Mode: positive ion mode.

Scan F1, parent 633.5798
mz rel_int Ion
633.5809 1.00 C41H77O4+ (precursor)
95.0851 0.30 C7H11+
109.1009 0.24 C8H13+
97.1008 0.19 C7H13+
293.2834 0.18 C20H37O+
123.1166 0.13 C9H15+
111.1166 0.11 C8H15+
267.2678 0.07 C18H35O+
121.1009 0.06 C9H13+
137.1323 0.06 C10H17+
135.1167 0.05 C10H15+
275.2729 0.05 C20H35+
149.1323 0.04 C11H17+
113.0957 0.03 C7H13O+
Best ion formula, uncertain: C41H77O4+. RT 55.4 min.

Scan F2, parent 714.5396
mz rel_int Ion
655.4661 1.00 C35H69NaO7P+
509.4918 0.42 C33H65O3+
146.9816 0.25 C2H5NaO4P+
714.5402 0.21 C38H78NNaO7P+ (precursor)
531.4742 0.12
184.0731 0.06
Probably PC O-30:0, C38H78NO7P, as [M+Na]+. RT 54.8 min.

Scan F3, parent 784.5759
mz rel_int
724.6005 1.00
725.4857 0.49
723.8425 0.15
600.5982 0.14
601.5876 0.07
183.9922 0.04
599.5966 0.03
Best ion formula, uncertain: C42H82NNaO8P+. The selected precursor is its M+2 isotope peak. RT 56.3 min.

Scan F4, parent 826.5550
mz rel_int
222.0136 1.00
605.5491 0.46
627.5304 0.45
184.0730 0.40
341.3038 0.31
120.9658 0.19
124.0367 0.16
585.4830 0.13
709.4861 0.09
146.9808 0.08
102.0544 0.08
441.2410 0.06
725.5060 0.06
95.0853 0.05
Small ions: 102.0544 C4H8NO2+, 95.0853 C7H11+. No formula scored well. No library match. RT 54.6 min.

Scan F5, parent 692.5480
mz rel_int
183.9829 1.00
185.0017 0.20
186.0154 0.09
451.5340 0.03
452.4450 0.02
Likely inorganic or metal-containing ion. RT 54.4 min.

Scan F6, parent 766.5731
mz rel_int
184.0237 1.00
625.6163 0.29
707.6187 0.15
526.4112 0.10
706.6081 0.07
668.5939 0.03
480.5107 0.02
Best ion formula, uncertain: C44H81NO7P+. RT 55.6 min.

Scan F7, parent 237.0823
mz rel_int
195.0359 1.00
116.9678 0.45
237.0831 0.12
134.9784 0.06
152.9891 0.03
Reads as calcium adduct ion (CaC8H21O3S+). RT 57.5 min.

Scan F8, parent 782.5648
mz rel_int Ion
146.9816 1.00 C2H5NaO4P+
577.5179 0.26
184.0731 0.16
599.5001 0.13
95.0852 0.07 C7H11+
467.2530 0.06 C23H41NaO6P+
109.1009 0.05 C8H13+
265.2521 0.04
441.2369 0.03
97.1008 0.03
121.1011 0.03
123.1166 0.03
135.1168 0.02
239.2366 0.02
Probably PC 34:1, C42H82NO8P, as [M+Na]+. RT 55.7 min.

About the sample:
Species: Homo sapiens
Mass spectrometer: LTQ Orbitrap Velos
Study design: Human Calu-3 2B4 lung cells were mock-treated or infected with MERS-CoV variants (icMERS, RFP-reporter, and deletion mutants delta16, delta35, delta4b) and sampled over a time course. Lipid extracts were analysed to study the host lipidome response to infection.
Sample metadata: material: Calu-3 2B4 cells; treatment: icMERS-CoV infection; method: lipidomics, positive mode; time: 7 hours
Dataset: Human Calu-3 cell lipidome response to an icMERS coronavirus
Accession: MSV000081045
